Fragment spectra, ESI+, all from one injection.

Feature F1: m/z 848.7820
strong (>30%): 549.4885 [C35H65O4+] 551.5031 [C35H67O4+] 575.5022 [C37H67O4+]
medium (5-30%): 67.0534 [C5H7+] 177.1232 237.2195 [C16H29O+] 548.4755 551.6497 552.5091 576.5074 577.5194 [C37H69O4+] 578.5205
weak (<5%): 71.0839 97.1022 239.2340 263.2385 494.8132 547.4710 579.5400 603.5272 604.5320 831.7266
Best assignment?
Best ion formula, uncertain: C53H102NO6+. It comes off at 7.9 min.

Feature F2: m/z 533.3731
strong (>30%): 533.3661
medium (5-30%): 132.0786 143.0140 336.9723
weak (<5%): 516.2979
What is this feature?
Best ion formula, uncertain: C26H54NaO9+. Another ion of the same compound would help confirm this. It comes off at 8.0 min.

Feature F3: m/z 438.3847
strong (>30%): 89.0603 239.1491 [C10H23O6+]
medium (5-30%): 133.0872 421.3465
Which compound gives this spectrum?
Likely formula C23H48O6 ([M+NH4]+, ion C23H52NO6+). Class: Organooxygen compounds. It comes off at 8.1 min.
Chance of each structure for C23H48O6 [M+NH4]+: 2-[2-[2-[2-(2-tridecoxyethoxy)ethoxy]ethoxy]ethoxy]ethanol, CCCCCCCCCCCCCOCCOCCOCCOCCOCCO: 15%; CCCCCCCCCCCC(C)OCCOCCOCCOCCOCCO (in silico): 5%; not listed: 80%

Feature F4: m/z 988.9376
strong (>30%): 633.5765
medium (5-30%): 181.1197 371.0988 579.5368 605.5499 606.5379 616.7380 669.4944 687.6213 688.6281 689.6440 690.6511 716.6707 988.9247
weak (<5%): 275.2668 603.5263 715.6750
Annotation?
Best ion formula, uncertain: C63H122NO6+. A better scan would help confirm this. It comes off at 8.4 min.

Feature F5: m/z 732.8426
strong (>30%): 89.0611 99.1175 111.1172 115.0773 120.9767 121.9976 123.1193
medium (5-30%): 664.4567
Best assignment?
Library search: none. No confident formula. Small ions: 111.1172 C8H15+, 99.1175 C7H15+. It comes off at 8.4 min.

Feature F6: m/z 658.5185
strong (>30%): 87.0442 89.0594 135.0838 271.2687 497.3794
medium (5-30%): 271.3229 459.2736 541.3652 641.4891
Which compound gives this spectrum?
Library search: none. No confident formula. Neutral losses: NH3 to 641.4891. Small ions: 89.0594 C4H9O2+, 87.0442 C4H7O2+. Possible markers: 89.0594 (polyethylene glycol unit). It comes off at 8.5 min.

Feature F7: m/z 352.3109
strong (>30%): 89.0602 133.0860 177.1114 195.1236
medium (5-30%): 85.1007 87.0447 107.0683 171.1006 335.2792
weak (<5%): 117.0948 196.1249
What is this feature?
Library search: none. No confident formula. Small ions: 89.0602 C4H9O2+, 87.0447 C4H7O2+, 85.1007 C6H13+. Possible markers: 89.0602 (polyethylene glycol unit). It comes off at 8.5 min.

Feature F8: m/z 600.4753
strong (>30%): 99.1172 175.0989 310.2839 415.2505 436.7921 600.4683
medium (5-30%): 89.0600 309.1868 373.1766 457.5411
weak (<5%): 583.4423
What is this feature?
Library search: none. No confident formula. Small ions: 99.1172 C7H15+, 89.0600 C4H9O2+. Possible markers: 89.0600 (polyethylene glycol unit). It comes off at 8.6 min.

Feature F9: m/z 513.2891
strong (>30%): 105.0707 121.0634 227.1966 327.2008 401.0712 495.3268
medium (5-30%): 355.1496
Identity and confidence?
Best ion formula, uncertain: C28H42NaO7+. Another ion of the same compound would help confirm this. It comes off at 8.8 min.

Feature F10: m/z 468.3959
strong (>30%): 89.0608 283.1747 [C12H27O7+]
medium (5-30%): 87.0442 [C4H7O2+] 133.0831 177.1096 233.1493 239.1485 [C10H23O6+] 451.3609 [C24H51O7+]
weak (<5%): 243.2383
Which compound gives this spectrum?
Tentatively Hexaethylene glycol monododecyl ether, CCCCCCCCCCCCOCCOCCOCCOCCOCCOCCO or a related isomer (C24H50O7, [M+NH4]+). Class: Organooxygen compounds. It comes off at 8.8 min.
Chance of each structure for C24H50O7 [M+NH4]+: Hexaethylene glycol monododecyl ether, CCCCCCCCCCCCOCCOCCOCCOCCOCCOCCO: 27%; CCCCCCCCCCC(C)OCCOCCOCCOCCOCCOCCO (in silico): 4%; CCCCCCCC(CCCC)OCCOCCOCCOCCOCCOCCO: 3%; not listed: 66%

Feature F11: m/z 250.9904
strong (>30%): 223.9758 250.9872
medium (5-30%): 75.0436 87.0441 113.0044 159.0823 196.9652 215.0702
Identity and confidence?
Reads as inorganic or metal-containing ion. A better scan would help confirm this. It comes off at 8.8 min.

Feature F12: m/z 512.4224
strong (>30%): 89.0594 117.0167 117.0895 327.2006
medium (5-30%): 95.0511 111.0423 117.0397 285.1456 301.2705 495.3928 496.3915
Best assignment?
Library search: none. No confident formula. Neutral losses: NH3 to 495.3928. Small ions: 89.0594 C4H9O2+. Possible markers: 89.0594 (polyethylene glycol unit). It comes off at 9.0 min.

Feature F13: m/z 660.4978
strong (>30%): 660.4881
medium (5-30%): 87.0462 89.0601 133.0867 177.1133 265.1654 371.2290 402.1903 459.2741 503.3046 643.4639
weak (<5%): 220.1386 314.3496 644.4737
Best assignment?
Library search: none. No confident formula. Neutral losses: NH3 to 643.4639. Small ions: 133.0867 C6H13O3+, 89.0601 C4H9O2+. Possible markers: 133.0867 (polyethylene glycol unit), 89.0601 (polyethylene glycol unit). It comes off at 9.5 min.

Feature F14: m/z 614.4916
strong (>30%): 133.0851 [C6H13O3+] 415.2533 [C18H39O10+] 614.4830 [C31H68NO10+ (precursor)]
medium (5-30%): 89.0599 [C4H9O2+] 100.1130 175.1448 327.2058 [C17H29NO5+•] 386.1985 401.2158 416.2581 579.5445 580.1204 597.4556 [C31H65O10+]
weak (<5%): 309.1942 578.3114
Annotation?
Best ion formula, uncertain: C31H68NO10+. A better scan would help confirm this. It comes off at 9.6 min.

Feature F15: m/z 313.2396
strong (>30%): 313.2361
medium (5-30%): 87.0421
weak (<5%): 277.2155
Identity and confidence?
Best ion formula, uncertain: C18H33O4+. A better scan would help confirm this. It comes off at 9.8 min.

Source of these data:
Instrument: 6560 Q-TOF LC/MS
Study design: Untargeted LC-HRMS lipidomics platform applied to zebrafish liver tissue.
Sample metadata: run type: pooled QC
Data set: Lipidomics of zebrafish liver tissues
Accession: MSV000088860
